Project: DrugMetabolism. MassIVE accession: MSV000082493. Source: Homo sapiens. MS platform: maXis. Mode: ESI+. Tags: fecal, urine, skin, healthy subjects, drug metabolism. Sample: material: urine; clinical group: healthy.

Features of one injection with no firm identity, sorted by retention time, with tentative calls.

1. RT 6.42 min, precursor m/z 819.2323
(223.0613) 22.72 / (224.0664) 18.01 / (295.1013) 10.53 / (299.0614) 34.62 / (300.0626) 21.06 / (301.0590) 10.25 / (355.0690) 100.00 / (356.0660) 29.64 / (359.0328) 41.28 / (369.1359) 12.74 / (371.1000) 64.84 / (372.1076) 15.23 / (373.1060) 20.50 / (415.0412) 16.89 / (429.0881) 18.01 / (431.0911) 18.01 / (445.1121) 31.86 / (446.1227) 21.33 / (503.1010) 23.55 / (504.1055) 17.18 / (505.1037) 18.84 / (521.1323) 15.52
Likely siloxane background ion. Confidence 0.95.

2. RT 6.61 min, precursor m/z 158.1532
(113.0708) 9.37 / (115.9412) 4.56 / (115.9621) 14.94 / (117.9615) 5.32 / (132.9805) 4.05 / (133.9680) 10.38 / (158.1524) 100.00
Likely inorganic or metal-containing ion. This scan alone may not settle the call. Confidence 0.61.

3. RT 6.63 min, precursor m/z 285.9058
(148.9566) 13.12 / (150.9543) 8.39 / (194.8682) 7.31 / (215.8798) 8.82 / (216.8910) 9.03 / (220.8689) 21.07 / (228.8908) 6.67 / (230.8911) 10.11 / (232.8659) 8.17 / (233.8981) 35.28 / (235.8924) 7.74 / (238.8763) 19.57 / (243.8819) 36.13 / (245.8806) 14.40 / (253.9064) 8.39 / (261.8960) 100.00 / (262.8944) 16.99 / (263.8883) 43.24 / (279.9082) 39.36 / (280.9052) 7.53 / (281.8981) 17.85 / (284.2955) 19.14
Likely inorganic or metal-containing ion. Confidence 0.80.

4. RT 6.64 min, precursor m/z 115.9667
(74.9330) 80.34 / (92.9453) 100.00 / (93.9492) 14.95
Likely nickel adduct ion: NiC2H4NO+. Confidence 0.61.

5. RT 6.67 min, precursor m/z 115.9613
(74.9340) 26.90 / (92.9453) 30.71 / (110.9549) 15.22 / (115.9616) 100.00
Likely inorganic or metal-containing ion. Confidence 0.80.

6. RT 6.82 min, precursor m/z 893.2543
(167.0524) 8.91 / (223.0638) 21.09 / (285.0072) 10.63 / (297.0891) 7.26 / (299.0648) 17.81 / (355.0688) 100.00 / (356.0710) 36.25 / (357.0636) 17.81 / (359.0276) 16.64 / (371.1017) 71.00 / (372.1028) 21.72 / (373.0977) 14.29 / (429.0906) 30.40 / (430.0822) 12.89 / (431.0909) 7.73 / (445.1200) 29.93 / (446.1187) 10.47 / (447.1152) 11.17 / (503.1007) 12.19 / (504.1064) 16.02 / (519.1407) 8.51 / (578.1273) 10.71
Likely siloxane background ion. This scan alone may not settle the call. Confidence 0.93.

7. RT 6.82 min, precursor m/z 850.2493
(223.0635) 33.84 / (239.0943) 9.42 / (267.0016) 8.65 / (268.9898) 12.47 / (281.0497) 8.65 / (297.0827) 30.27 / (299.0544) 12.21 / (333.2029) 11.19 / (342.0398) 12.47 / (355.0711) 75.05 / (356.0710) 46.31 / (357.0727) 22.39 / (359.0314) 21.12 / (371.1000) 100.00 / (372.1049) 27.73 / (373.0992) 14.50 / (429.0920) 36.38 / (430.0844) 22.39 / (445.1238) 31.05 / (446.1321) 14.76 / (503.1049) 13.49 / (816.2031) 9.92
Likely siloxane background ion. This scan alone may not settle the call. Confidence 0.93.

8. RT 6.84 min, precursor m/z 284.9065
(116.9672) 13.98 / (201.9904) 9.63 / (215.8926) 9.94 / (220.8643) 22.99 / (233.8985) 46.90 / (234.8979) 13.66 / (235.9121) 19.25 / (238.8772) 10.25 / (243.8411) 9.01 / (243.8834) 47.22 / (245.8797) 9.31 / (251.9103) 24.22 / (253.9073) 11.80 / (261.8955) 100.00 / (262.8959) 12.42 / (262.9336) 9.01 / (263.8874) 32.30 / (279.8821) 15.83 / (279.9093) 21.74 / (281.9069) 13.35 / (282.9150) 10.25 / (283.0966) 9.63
Likely inorganic or metal-containing ion. Confidence 0.80.

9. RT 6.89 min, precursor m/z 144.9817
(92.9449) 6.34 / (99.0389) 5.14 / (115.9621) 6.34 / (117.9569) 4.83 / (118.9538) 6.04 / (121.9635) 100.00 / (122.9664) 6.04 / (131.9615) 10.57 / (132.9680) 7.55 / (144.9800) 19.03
Likely inorganic or metal-containing ion. Confidence 0.80.

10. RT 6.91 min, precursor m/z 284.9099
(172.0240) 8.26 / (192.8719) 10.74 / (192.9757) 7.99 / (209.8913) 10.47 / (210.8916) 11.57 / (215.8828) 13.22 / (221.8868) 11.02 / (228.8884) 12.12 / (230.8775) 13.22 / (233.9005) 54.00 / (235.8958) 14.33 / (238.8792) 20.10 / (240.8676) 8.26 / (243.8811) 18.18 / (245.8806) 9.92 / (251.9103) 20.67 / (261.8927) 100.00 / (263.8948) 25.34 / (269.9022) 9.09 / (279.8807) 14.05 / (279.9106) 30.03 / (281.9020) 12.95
Likely inorganic or metal-containing ion. Confidence 0.80.

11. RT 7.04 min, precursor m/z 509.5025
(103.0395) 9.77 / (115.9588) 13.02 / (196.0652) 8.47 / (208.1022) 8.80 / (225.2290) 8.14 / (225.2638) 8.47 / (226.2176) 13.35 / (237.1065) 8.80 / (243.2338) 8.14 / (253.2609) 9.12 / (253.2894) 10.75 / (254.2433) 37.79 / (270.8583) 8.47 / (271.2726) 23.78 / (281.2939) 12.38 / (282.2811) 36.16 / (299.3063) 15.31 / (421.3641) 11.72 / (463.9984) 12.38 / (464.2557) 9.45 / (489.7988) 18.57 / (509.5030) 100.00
The ion is C32H65N2O2+. This scan alone may not settle the call.

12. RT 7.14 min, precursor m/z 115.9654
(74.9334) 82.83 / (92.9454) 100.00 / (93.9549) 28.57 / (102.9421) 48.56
Likely inorganic or metal-containing ion. Confidence 0.80.

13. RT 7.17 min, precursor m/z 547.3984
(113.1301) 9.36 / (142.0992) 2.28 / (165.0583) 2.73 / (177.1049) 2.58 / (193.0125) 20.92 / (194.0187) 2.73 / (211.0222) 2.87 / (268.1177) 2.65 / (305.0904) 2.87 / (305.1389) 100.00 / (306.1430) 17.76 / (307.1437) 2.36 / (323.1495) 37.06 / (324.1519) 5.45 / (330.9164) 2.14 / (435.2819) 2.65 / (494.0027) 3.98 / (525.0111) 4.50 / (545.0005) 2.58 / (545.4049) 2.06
C33H55O6+; most likely C33H54O6 as [M+H]+. No structure assigned. Likely class: Benzene and substituted derivatives. Confidence 0.95.
Annotated peaks: m/z 323.1495 C17H23O6+ | m/z 305.1389 C17H21O5+ | m/z 193.0125 C9H5O5+
Possible structures for C33H54O6 [M+H]+ (probability): Tris(2-ethylhexyl)trimellitate, CCCCC(CC)COC(=O)c1ccc(C(=O)OCC(CC)CCCC)c(C(=O)OCC(CC)CCCC)c1: 30% | trioctyl benzene-1,2,4-tricarboxylate, CCCCCCCCOC(=O)c1ccc(C(=O)OCCCCCCCC)c(C(=O)OCCCCCCCC)c1: 14% | tris(6-methylheptyl) benzene-1,2,4-tricarboxylate, CC(C)CCCCCOC(=O)c1ccc(C(=O)OCCCCCC(C)C)c(C(=O)OCCCCCC(C)C)c1: 9% | trioctan-2-yl benzene-1,2,4-tricarboxylate, CCCCCCC(C)OC(=O)c1ccc(C(=O)OC(C)CCCCCC)c(C(=O)OC(C)CCCCCC)c1: 4% | other: 43%

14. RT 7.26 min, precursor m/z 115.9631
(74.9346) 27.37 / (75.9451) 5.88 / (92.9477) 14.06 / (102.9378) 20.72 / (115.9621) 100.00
Likely inorganic or metal-containing ion. This scan alone may not settle the call. Confidence 0.78.

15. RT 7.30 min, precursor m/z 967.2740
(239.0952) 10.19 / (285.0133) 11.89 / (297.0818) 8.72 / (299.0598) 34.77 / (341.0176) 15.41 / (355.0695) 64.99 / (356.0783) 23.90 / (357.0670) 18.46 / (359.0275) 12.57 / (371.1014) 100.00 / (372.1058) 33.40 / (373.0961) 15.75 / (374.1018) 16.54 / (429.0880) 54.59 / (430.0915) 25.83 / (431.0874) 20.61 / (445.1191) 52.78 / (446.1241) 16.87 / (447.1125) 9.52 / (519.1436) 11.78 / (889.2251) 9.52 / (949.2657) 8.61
Likely siloxane background ion. This scan alone may not settle the call. Confidence 0.93.
